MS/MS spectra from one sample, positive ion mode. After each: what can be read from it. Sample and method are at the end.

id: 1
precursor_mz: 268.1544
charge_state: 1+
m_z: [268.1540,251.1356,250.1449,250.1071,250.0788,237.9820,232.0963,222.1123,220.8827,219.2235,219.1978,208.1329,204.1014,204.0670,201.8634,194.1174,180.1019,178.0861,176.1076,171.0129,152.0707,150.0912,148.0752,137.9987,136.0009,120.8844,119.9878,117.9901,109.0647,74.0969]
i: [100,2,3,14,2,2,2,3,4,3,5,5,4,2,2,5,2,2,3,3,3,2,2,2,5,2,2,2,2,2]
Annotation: Ion formula C14H22NO4+; adduct and structure open. This scan alone may not settle the call. tR 72 s.

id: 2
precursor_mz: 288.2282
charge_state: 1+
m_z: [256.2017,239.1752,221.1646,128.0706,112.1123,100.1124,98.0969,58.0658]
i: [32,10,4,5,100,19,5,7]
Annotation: Tentative composition C14H30N3O3+. Estimated probability 0.58. tR 73 s.
Peaks:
- 58.0658 C3H8N+
- 98.0969 C6H12N+
- 100.1124 C6H14N+
- 112.1123 C7H14N+
- 128.0706 C6H10NO2+
- 239.1752 C13H23N2O2+ loss of CH7NO
- 256.2017 C13H26N3O2+ loss of CH4O

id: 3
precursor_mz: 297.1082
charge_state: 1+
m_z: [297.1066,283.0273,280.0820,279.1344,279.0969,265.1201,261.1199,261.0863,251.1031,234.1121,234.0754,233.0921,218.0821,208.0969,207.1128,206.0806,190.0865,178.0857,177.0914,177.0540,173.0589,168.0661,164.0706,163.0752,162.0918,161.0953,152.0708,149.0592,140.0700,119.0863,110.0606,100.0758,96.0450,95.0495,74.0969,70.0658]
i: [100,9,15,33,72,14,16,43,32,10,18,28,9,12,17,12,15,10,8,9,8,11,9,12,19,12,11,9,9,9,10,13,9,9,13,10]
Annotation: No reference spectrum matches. No confident formula. Neutral losses: NH3 to 280.0820, CH2O2 to 251.1031, CH2O2 + H2O to 233.0921, C5H7NO3 to 168.0661. Fragments with one fitting formula: 168.0661 C8H10NO3+, 152.0708 C8H10NO2+, 119.0863 C9H11+, 110.0606 C6H8NO+, 100.0758 C5H10NO+, 96.0450 C5H6NO+, 95.0495 C6H7O+, 74.0969 C4H12N+, 70.0658 C4H8N+. tR 74 s.

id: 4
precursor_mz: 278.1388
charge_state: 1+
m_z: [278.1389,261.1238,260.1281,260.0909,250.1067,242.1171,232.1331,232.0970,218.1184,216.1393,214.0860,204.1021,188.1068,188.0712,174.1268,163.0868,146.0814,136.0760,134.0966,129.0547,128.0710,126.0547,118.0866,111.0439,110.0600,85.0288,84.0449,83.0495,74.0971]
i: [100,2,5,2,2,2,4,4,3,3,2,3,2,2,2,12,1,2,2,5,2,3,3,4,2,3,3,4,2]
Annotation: Ion formula C15H20NO4+; adduct and structure open. Estimated probability 0.98. tR 75 s.
Peaks:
- 74.0971 C4H12N+
- 83.0495 C5H7O+
- 84.0449 C4H6NO+
- 85.0288 C4H5O2+
- 110.0600 C6H8NO+
- 111.0439 C6H7O2+
- 118.0866 C5H12NO2+
- 126.0547 C6H8NO2+
- 128.0710 C6H10NO2+
- 129.0547 C6H9O3+
- 134.0966 C9H12N+
- 136.0760 C8H10NO+
- 146.0814 C6H12NO3+
- 188.0712 C11H10NO2+ loss of C4H10O2
- 188.1068 C12H14NO+ loss of C3H6O3
- 204.1021 C12H14NO2+ loss of C3H6O2
- 214.0860 C13H12NO2+ loss of C2H8O2
- 216.1393 C14H18NO+ loss of CH2O3
- 218.1184 C13H16NO2+ loss of C2H4O2
- 232.0970 C13H14NO3+ loss of C2H6O
- 232.1331 C14H18NO2+ loss of CH2O2
- 260.1281 C15H18NO3+ loss of H2O
- 278.1389 C15H20NO4+ (precursor)

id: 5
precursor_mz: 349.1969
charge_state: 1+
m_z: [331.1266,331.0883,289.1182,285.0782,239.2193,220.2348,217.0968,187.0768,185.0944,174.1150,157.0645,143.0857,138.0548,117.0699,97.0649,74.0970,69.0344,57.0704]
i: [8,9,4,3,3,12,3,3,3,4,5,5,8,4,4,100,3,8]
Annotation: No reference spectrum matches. Candidate ion formulas, none certain: C15H29N2O7+ (score 0.33, explains 42%). Fragments with one fitting formula: 138.0548 C7H8NO2+, 74.0970 C4H12N+, 57.0704 C4H9+. tR 75 s.

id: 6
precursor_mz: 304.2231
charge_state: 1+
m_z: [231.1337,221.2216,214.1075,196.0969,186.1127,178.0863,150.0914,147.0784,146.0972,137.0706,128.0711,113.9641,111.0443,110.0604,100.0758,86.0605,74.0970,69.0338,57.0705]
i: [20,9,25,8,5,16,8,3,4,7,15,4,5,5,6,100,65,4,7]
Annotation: Tentative composition C14H30N3O4+. This ion alone may not settle the call. Estimated probability 0.55. tR 76 s.
Peaks:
- 57.0705 C4H9+
- 74.0970 C4H12N+
- 86.0605 C4H8NO+
- 100.0758 C5H10NO+
- 110.0604 C6H8NO+
- 111.0443 C6H7O2+
- 128.0711 C6H10NO2+
- 137.0706 C7H9N2O+
- 150.0914 C9H12NO+
- 186.1127 C9H16NO3+
- 231.1337 C10H19N2O4+ loss of C4H11N

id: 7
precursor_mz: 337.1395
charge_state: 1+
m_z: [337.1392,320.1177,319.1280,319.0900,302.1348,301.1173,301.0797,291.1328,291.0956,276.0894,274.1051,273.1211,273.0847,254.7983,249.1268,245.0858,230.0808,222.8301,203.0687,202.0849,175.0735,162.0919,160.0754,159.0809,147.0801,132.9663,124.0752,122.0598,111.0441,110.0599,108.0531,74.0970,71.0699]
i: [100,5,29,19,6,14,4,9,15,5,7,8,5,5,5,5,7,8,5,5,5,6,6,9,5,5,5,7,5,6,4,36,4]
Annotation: Tentative composition C16H21N2O6+. tR 76 s.

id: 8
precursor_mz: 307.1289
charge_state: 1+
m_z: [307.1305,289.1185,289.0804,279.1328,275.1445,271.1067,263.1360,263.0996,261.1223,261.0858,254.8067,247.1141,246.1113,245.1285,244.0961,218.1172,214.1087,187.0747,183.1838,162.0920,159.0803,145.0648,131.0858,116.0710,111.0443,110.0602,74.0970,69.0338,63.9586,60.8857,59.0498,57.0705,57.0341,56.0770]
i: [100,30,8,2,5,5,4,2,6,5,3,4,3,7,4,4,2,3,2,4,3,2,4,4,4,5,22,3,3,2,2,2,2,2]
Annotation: Tentative composition C15H19N2O5+. Estimated probability 0.81. tR 77 s.
Peaks:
- 57.0341 C3H5O+
- 57.0705 C4H9+
- 59.0498 C3H7O+
- 69.0338 C4H5O+
- 74.0970 C4H12N+
- 110.0602 C6H8NO+
- 111.0443 C6H7O2+
- 116.0710 C5H10NO2+
- 131.0858 C10H11+
- 145.0648 C10H9O+
- 159.0803 C11H11O+
- 162.0920 C10H12NO+
- 214.1087 C10H16NO4+ loss of C5H3NO
- 218.1172 C13H16NO2+ loss of C2H3NO3
- 245.1285 C14H17N2O2+ loss of CH2O3
- 289.1185 C15H17N2O4+ loss of H2O
- 307.1305 C15H19N2O5+ (precursor)

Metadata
Source given for the study: environmental samples
Instrument: Q Exactive
Material: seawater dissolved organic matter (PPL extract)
Method: LC-MS/MS positive mode, Q Exactive
Setting: shipboard incubation experiment
Data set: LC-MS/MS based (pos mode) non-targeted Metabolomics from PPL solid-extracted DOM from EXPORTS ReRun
Tags: dom, EXPORTS, Marine Metabolomics
Repository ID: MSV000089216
